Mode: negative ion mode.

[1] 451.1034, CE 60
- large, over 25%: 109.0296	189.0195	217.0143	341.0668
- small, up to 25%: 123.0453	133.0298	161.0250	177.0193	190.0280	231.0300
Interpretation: Ion C24H19O9-, likely [M-H]- of C24H20O9; structure open. Confidence 0.98. Retention 5.7 min.
Peak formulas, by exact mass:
  341.0668 C18H13O7-
  231.0300 C12H7O5-
  190.0280 C10H6O4-•
  177.0193 C9H5O4-
  161.0250 C9H5O3-
  133.0298 C8H5O2-
  123.0453 C7H7O2-
  109.0296 C6H5O2-
Structure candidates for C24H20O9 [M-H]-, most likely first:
  Cinchonain-Ib, O=C1CC(c2ccc(O)c(O)c2)c2c(cc(O)c3c2OC(c2ccc(O)c(O)c2)C(O)C3)O1 (0.30)
  cinchonain Id, O=C1CC(c2ccc(O)c(O)c2)c2c(O)cc3c(c2O1)CC(O)C(c1ccc(O)c(O)c1)O3 (0.21)
  O=C1CC(c2ccc(O)c(O)c2)c2c(cc3c(c2O)CC(O)C(c2ccc(O)c(O)c2)O3)O1 (0.05)
  not listed (0.44)

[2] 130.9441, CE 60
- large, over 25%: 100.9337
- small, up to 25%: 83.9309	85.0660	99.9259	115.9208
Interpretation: Reads as inorganic or metal-containing ion. Confidence 0.80. Retention 5.7 min.

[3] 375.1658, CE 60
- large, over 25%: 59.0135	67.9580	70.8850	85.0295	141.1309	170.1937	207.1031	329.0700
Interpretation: Best ion formula, uncertain: C17H27O9-. Much of the strong signal is not assigned to this ion. Retention 5.7 min.

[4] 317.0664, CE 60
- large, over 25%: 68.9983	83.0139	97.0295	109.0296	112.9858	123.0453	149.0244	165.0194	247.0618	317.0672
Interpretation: Tentatively O=Cc1c(O)cc(O)c2c1OC(c1ccc(O)c(O)c1)C(O)C2 or a related isomer (C16H14O7, [M-H]-). Likely class: Flavonoids. Confidence 0.50. Retention 5.8 min.
Peak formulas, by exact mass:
  317.0672 C16H13O7- precursor
  247.0618 C13H11O5- loss of C3H2O2
  165.0194 C8H5O4-
  149.0244 C8H5O3-
  123.0453 C7H7O2-
  109.0296 C6H5O2-
  97.0295 C5H5O2-
  83.0139 C4H3O2-
  68.9983 C3HO2-
Structure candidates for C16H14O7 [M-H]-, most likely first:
  O=Cc1c(O)cc(O)c2c1OC(c1ccc(O)c(O)c1)C(O)C2 (0.29)
  O=Cc1c(O)cc2c(c1O)CC(O)C(c1ccc(O)c(O)c1)O2 (0.08)
  Cc1c(O)cc2c(c1O)C(O)C(=O)C(c1ccc(O)c(O)c1)O2 (0.03)
  not listed (0.60)

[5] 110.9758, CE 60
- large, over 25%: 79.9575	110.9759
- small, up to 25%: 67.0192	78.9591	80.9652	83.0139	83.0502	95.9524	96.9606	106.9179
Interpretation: Probably not a sample metabolite as such: magnesium adduct ion, MgC3H3OS-. Confidence 0.68. Retention 5.6 min.

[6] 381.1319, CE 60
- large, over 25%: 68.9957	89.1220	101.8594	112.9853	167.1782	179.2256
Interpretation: Best ion formula, uncertain: C15H26O9P-. This ion alone may not settle the call. Much of the strong signal is not assigned to this ion. Retention 5.6 min.

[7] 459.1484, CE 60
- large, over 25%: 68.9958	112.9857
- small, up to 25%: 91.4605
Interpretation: Ion formula C18H28NaO12-; adduct and structure open. This ion alone may not settle the call. Confidence 0.97. Retention 5.6 min.
Peak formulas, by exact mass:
  112.9857 C2H2NaO4-
  68.9958 CH2NaO2-

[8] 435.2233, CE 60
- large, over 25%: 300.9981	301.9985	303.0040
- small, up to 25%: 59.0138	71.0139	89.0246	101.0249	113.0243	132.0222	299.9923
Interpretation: Ion C20H35O10-, likely [M+HCOO]- of C19H34O8; structure open. Much of the strong signal is not assigned to this ion. Retention 5.6 min.

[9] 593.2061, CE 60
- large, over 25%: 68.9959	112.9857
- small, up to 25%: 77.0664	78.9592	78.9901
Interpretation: Best ion formula, uncertain: C23H38NaO16-. This ion alone may not settle the call. Confidence 0.77. Retention 5.6 min.
Peak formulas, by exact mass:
  112.9857 C2H2NaO4-
  68.9959 CH2NaO2-

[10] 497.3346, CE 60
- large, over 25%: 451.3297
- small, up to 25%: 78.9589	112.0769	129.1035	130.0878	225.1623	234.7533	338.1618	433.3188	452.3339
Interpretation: Best ion formula, uncertain: C25H45N4O6-. Confidence 0.74. Retention 5.6 min.
Peak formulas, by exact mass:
  451.3297 C24H43N4O4- loss of CH2O2
  433.3188 C24H41N4O3- loss of CH2O2 + H2O
  130.0878 C6H12NO2-
  129.1035 C6H13N2O-
  112.0769 C6H10NO-

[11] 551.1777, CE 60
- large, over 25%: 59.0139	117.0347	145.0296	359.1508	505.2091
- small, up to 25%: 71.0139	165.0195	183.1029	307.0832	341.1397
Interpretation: Best ion formula, uncertain: C26H31O13-. Confidence 0.51. The spectrum may be mixed. Retention 5.7 min.
Peak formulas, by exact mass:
  359.1508 C20H23O6-
  341.1397 C20H21O5-
  307.0832 C15H15O7-
  183.1029 C10H15O3-
  165.0195 C8H5O4-
  145.0296 C9H5O2-
  117.0347 C8H5O-
  71.0139 C3H3O2-
  59.0139 C2H3O2-

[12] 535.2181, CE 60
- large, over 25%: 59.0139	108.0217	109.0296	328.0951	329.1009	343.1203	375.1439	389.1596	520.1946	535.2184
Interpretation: Tentatively COc1cc(C2c3c(cc(OC)c(O)c3OC)CC(CO)C2COC2OC(C)C(O)C(O)C2O)ccc1O or a related isomer (C27H36O11, [M-H]-). Confidence 0.51. Retention 5.7 min.
Peak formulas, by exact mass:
  535.2184 C27H35O11- precursor
  520.1946 C26H32O11-•
  328.0951 C18H16O6-•
  109.0296 C6H5O2-
  108.0217 C6H4O2-•
  59.0139 C2H3O2-

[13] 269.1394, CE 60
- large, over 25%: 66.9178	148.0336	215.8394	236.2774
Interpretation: Best ion formula, uncertain: C14H21O5-. Much of the strong signal is not assigned to this ion. Retention 5.5 min.

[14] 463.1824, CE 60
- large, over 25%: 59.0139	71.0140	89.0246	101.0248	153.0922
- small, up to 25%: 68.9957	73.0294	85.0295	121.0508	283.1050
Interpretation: Ion C20H31O12-, likely [M-H]- of C20H32O12; structure open. Confidence 0.85. Retention 5.5 min.
Peak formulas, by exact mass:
  153.0922 C9H13O2-
  121.0508 C4H9O4-
  101.0248 C4H5O3-
  89.0246 C3H5O3-
  85.0295 C4H5O2-
  73.0294 C3H5O2-
  71.0140 C3H3O2-
  59.0139 C2H3O2-

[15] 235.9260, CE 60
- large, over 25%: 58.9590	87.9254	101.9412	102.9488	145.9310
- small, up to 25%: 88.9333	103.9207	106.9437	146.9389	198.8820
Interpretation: Reads as inorganic or metal-containing ion. Confidence 0.80. Retention 5.5 min.

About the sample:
Instrument: Thermo Q Exactive Orbitrap
Method: negative mode
Run type: pooled QC
Sample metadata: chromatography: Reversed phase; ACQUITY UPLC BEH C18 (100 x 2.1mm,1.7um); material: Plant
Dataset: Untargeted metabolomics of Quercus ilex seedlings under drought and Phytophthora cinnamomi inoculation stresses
